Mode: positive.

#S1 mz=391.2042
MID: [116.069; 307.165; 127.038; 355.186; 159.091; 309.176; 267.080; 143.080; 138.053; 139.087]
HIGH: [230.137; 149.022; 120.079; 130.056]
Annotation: By mass alone: 159.091 C10H11N2+, 139.087 C7H11N2O+. Often a marker: 159.091 (tryptophan immonium); isomers are possible. Formula: undetermined. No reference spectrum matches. It comes off at 68 s.

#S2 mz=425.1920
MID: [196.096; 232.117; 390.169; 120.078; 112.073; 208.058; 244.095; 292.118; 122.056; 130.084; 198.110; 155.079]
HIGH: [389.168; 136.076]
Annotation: Ion C20H29N2O8+, likely [M+H]+ of C20H28N2O8; structure open. Likely class: Carboxylic acids and derivatives. This scan alone may not settle the call. It comes off at 68 s.
Candidates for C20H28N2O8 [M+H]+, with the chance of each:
14% O=C(O)C(Cc1ccccc1)NC(=O)C1CCCN1CC(=O)C(O)C(O)C(O)CO (in silico)
5% O=C(O)C(Cc1ccccc1)NC(=O)C1CCCN1CC1(O)OC(CO)C(O)C1O (in silico)
81% none of these
Peak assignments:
136.076 C8H10NO+
196.096 C10H14NO3+
232.117 C10H18NO5+ (loss of C10H11NO3)
244.095 C14H14NO3+ (loss of C6H15NO5)
292.118 C15H18NO5+ (loss of C5H11NO3)
389.168 C20H25N2O6+ (loss of 2 H2O)

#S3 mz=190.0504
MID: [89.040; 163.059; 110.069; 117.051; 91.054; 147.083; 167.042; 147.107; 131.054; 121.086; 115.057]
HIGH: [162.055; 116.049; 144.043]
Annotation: [M+H]+ of C10H7NO3, probably Kynurenic acid, O=C(O)c1cc(=O)c2ccccc2[nH]1. This scan alone may not settle the call. It comes off at 77 s.
Candidates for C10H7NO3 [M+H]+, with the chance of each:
82% Kynurenic acid, O=C(O)c1cc(=O)c2ccccc2[nH]1
18% none of these
Peak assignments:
91.054 C7H7+ (loss of C3HNO3)
116.049 C8H6N+ (loss of C2H2O3)
144.043 C9H6NO+ (loss of CH2O2)
162.055 C9H8NO2+ (loss of CO)

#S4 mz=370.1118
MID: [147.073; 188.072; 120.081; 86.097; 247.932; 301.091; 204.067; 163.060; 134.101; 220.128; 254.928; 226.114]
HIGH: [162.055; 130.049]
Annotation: Ion formula probably C16H20NO9+. This scan alone may not settle the call. It comes off at 78 s.
Peak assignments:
86.097 C5H12N+
120.081 C8H10N+
130.049 C5H8NO3+
162.055 C9H8NO2+
301.091 C13H17O8+ (loss of C3H3NO)

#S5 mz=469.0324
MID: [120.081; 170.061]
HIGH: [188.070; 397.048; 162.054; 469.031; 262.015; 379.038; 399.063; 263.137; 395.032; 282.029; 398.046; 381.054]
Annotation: Mass differences fit C2H2O3 to 395.032. By mass alone: 120.081 C8H10N+. Often a marker: 120.081 (phenylalanine immonium); isomers are possible. Tentative formulas, best first: C16H18N2NaO9S2+ (score 0.21, explains 86%); C19H12F3N2O7S+ (score 0.17, explains 86%). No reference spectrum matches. It comes off at 101 s.

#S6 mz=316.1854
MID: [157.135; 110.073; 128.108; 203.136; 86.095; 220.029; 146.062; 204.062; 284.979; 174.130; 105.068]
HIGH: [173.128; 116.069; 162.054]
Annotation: Ion formula probably C14H26N3O5+. It comes off at 103 s.

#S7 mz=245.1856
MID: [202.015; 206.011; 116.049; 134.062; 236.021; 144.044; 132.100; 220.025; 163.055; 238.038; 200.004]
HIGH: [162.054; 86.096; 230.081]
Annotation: By mass alone: 86.096 C5H12N+. Often a marker: 86.096 (leucine or isoleucine immonium); isomers are possible. Formula: undetermined. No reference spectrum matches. It comes off at 105 s.

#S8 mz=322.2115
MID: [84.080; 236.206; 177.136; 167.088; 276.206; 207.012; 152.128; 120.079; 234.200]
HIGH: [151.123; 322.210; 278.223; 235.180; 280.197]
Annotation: Ion formula probably C17H28N3O3+. It comes off at 111 s.

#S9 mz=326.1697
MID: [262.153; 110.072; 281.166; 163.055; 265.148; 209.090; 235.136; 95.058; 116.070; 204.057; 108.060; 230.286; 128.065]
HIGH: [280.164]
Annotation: Mass differences fit CH2O2 to 280.164, CH2O2 + H2O to 262.153. Tentative formulas, best first: C15H24N3O5+ (score 0.64, explains 46%). The first would be C15H23N3O5 as [M+H]+. Assuming C15H24N3O5+: fragments: 280.164 C14H22N3O3+, 116.070 C5H10NO2+. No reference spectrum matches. It comes off at 114 s.

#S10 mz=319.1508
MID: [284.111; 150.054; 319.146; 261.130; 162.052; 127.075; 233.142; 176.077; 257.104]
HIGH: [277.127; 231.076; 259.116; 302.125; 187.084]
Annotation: Ion formula probably C14H19N6O3+. This scan alone may not settle the call. It comes off at 115 s.

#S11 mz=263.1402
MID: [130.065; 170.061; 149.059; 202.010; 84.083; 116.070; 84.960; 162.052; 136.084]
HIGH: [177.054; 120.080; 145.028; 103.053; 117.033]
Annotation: By mass alone: 130.065 C9H8N+, 120.080 C8H10N+, 116.070 C5H10NO2+. Often a marker: 130.065 (indole methylene), 120.080 (phenylalanine immonium); isomers are possible. Formula: undetermined. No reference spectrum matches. It comes off at 117 s.

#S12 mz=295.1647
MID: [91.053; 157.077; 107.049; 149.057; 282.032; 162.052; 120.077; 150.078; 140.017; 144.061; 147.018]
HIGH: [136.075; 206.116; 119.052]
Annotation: Ion C15H23N2O4+, likely [M+H]+ of C15H22N2O4; structure open. Likely class: Carboxylic acids and derivatives. It comes off at 120 s.
Peak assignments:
91.053 C7H7+
107.049 C7H7O+ (loss of C8H16N2O3)
136.075 C8H10NO+ (loss of C7H13NO3)
150.078 C8H10N2O+•
206.116 C12H16NO2+ (loss of C3H7NO2)

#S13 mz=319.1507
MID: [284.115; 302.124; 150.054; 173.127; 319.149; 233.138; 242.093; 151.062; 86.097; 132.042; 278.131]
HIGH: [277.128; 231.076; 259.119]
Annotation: Ion C14H19N6O3+, likely [M+H]+ of C14H18N6O3; structure open. It comes off at 122 s.
Peak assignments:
86.097 C5H12N+
132.042 C6H4N4+•
150.054 C8H8NO2+ (loss of C6H11N5O)
151.062 C8H9NO2+•
231.076 C12H11N2O3+ (loss of C2H8N4)
233.138 C12H17N4O+ (loss of C2H2N2O2)
242.093 C13H12N3O2+ (loss of CH7N3O)
259.119 C13H15N4O2+ (loss of CH4N2O)
277.128 C13H17N4O3+ (loss of CH2N2)
284.115 C14H14N5O2+ (loss of H2O + NH3)
302.124 C14H16N5O3+ (loss of NH3)
319.149 C14H19N6O3+ precursor

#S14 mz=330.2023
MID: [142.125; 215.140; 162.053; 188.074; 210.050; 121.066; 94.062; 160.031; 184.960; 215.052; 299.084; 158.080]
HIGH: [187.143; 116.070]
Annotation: By mass alone: 116.070 C5H10NO2+. Tentative formulas, best first: C15H28N3O5+ (score 0.21, explains 51%). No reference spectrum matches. It comes off at 122 s.

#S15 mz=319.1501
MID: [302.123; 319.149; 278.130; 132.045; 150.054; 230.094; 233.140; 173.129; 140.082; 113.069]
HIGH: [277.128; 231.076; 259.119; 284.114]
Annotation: Ion C14H19N6O3+, likely [M+H]+ of C14H18N6O3; structure open. This scan alone may not settle the call. It comes off at 123 s.
Peak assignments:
140.082 C6H10N3O+ (loss of C8H9N3O2)
150.054 C8H8NO2+ (loss of C6H11N5O)
231.076 C12H11N2O3+ (loss of C2H8N4)
233.140 C12H17N4O+ (loss of C2H2N2O2)
259.119 C13H15N4O2+ (loss of CH4N2O)
277.128 C13H17N4O3+ (loss of CH2N2)
284.114 C14H14N5O2+ (loss of H2O + NH3)
302.123 C14H16N5O3+ (loss of NH3)
319.149 C14H19N6O3+ precursor

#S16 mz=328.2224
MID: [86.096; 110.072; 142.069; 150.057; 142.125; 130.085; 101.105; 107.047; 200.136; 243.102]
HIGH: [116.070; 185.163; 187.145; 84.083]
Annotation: Ion formula probably C16H30N3O4+. It comes off at 128 s.

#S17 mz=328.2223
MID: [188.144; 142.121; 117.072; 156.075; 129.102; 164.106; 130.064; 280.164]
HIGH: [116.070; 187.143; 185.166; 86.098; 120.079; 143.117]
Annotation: Ion C16H30N3O4+, likely [M+H]+ of C16H29N3O4; structure open. It comes off at 130 s.

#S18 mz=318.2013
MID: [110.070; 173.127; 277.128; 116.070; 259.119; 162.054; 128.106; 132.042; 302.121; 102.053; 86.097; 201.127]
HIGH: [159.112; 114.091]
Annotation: Ion C14H28N3O5+, likely [M+H]+ of C14H27N3O5; structure open. This scan alone may not settle the call. It comes off at 138 s.
Candidates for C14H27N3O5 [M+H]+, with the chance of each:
12% Ser-Leu-Val, CC(C)CC(NC(=O)C(N)CO)C(=O)NC(C(=O)O)C(C)C
8% Ser-Ile-Val, CCC(C)C(NC(=O)C(N)CO)C(=O)NC(C(=O)O)C(C)C
7% Ser-Val-Ile, CCC(C)C(NC(=O)C(NC(=O)C(N)CO)C(C)C)C(=O)O
5% Leu-Ser-Val, CC(C)CC(N)C(=O)NC(CO)C(=O)NC(C(=O)O)C(C)C
4% Ser-Val-Leu, CC(C)CC(NC(=O)C(NC(=O)C(N)CO)C(C)C)C(=O)O
64% none of these
Peak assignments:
86.097 C5H12N+
114.091 C6H12NO+
116.070 C5H10NO2+
128.106 C7H14NO+ (loss of C7H14N2O4)
159.112 C7H15N2O2+ (loss of C7H13NO3)
162.054 C9H8NO2+ (loss of C5H20N2O3)
173.127 C8H17N2O2+ (loss of C6H11NO3)

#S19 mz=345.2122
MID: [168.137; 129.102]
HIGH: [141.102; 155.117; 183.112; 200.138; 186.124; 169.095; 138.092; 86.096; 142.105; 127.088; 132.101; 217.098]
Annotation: Ion C15H29N4O5+, likely [M+H]+ of C15H28N4O5; structure open. This scan alone may not settle the call. It comes off at 140 s.
Peak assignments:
86.096 C5H12N+
129.102 C6H13N2O+
132.101 C6H14NO2+
141.102 C7H13N2O+
155.117 C8H15N2O+ (loss of C7H14N2O4)
183.112 C9H15N2O2+ (loss of C6H14N2O3)
186.124 C8H16N3O2+ (loss of C7H13NO3)
200.138 C9H18N3O2+ (loss of C6H11NO3)

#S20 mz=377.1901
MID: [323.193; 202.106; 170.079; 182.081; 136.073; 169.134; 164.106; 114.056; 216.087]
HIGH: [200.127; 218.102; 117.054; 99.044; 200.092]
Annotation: By mass alone: 117.054 C5H9O3+. Tentative formulas, best first: C16H29N2O8+ (score 0.48, explains 77%). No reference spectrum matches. It comes off at 140 s.

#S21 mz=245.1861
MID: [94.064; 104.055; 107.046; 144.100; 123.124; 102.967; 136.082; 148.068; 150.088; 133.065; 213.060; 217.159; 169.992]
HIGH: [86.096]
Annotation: Ion formula probably C12H25N2O3+. Likely class: Carboxylic acids and derivatives. This scan alone may not settle the call. It comes off at 142 s.
Peak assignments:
86.096 C5H12N+ (loss of C7H13NO3)
94.064 C6H8N+ (loss of C6H17NO3)
133.065 C9H9O+ (loss of C3H16N2O2)

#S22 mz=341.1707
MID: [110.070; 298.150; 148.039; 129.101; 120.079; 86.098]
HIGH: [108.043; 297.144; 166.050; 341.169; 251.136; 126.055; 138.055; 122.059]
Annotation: By mass alone: 138.055 C7H8NO2+, 126.055 C6H8NO2+. Tentative formulas, best first: C16H25N2O6+ (score 0.11, explains 72%). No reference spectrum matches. It comes off at 146 s.

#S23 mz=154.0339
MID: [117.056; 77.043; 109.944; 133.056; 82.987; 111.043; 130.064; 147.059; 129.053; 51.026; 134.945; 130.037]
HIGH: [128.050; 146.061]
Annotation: Formula: undetermined. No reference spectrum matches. It comes off at 148 s.

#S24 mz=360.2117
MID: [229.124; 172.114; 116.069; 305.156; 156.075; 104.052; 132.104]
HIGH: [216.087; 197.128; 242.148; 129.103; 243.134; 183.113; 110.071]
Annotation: Ion C16H30N3O6+, likely [M+H]+ of C16H29N3O6; structure open. This scan alone may not settle the call. It comes off at 158 s.
Peak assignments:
110.071 C5H8N3+
183.113 C9H15N2O2+ (loss of C7H15NO4)
197.128 C10H17N2O2+ (loss of C6H13NO4)
216.087 C9H14NO5+ (loss of C7H16N2O)
242.148 C11H20N3O3+ (loss of C5H10O3)
243.134 C11H19N2O4+ (loss of C5H11NO2)

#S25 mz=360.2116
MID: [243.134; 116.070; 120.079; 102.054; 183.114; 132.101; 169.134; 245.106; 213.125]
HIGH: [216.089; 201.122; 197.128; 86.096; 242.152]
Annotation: The ion is C16H30N3O6+. This scan alone may not settle the call. It comes off at 159 s.

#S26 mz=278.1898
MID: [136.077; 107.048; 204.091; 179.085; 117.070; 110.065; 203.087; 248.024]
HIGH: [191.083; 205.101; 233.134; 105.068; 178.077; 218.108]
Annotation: The ion is C20H24N+. Some main peaks are unassigned, so the spectrum may be mixed. It comes off at 161 s.

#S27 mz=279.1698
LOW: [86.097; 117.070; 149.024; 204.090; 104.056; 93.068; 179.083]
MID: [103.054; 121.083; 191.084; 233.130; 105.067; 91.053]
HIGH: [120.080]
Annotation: [M+H]+ of C15H22N2O3; a weak lead is Phenylalanylisoleucine, CCC(C)C(NC(=O)C(N)Cc1ccccc1)C(=O)O or something close to it. It comes off at 166 s.
Peak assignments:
91.053 C7H7+ (loss of C8H16N2O3)
103.054 C8H7+ (loss of C7H16N2O3)
117.070 C9H9+ (loss of C6H14N2O3)
120.080 C8H10N+ (loss of C7H13NO3)
149.024 C8H5O3+ (loss of C7H18N2)

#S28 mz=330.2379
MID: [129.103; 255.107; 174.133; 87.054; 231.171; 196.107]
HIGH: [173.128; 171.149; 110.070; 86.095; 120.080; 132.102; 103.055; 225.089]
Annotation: Ion formula probably C16H32N3O4+. It comes off at 171 s.

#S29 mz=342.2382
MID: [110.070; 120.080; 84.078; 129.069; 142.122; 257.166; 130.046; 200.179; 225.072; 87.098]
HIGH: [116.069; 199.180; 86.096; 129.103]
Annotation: Ion formula probably C17H32N3O4+. This scan alone may not settle the call. It comes off at 171 s.
Candidates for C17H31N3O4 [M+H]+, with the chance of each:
15% Leu-Leu-Pro, CC(C)CC(N)C(=O)NC(CC(C)C)C(=O)N1CCCC1C(=O)O
12% Ile-Leu-Pro, CCC(C)C(N)C(=O)NC(CC(C)C)C(=O)N1CCCC1C(=O)O
11% Ile-Ile-Pro, CCC(C)C(N)C(=O)NC(C(=O)N1CCCC1C(=O)O)C(C)CC
10% Leu-Ile-Pro, CCC(C)C(NC(=O)C(N)CC(C)C)C(=O)N1CCCC1C(=O)O
52% none of these
Peak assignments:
86.096 C5H12N+
110.070 C5H8N3+
116.069 C5H10NO2+
120.080 C8H10N+
129.069 C10H9+
129.103 C6H13N2O+
142.122 C8H16NO+
199.180 C11H23N2O+ (loss of C6H9NO3)

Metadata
Species: Mus musculus
Acquired on: maXis
Study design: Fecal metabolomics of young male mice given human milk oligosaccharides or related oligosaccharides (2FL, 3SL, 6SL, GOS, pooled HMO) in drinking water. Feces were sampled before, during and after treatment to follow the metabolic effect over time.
Time: day of treatment: d7
Method: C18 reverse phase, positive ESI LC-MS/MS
Treatment: GOS in drinking water
Treatment stage: Treatment
Material: feces
Keywords: Metabolomics
Repository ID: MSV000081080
